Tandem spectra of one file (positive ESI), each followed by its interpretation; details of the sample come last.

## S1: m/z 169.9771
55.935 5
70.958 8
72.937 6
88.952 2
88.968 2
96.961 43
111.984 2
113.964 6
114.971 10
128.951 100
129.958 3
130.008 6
Probably not a sample metabolite as such: iron adduct ion, FeC4H6N2O2+. Observed at 15.0 min.

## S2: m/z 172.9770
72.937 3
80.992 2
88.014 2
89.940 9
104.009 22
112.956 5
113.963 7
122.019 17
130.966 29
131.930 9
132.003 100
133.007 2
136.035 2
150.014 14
Likely inorganic or metal-containing ion. Observed at 15.0 min.

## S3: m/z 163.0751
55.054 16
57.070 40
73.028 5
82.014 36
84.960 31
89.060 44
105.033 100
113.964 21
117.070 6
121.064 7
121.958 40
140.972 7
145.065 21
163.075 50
Likely formula C10H10O2 ([M+H]+, ion C10H11O2+). Observed at 15.0 min.

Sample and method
The study covers: Aspergillaceae sp., Meruliaceae sp.
Instrument: Q Exactive Plus
Material: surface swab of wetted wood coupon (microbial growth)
Extract: ethanol swab extract
Method: reverse phase LC-MS/MS, Q Exactive Plus
Title: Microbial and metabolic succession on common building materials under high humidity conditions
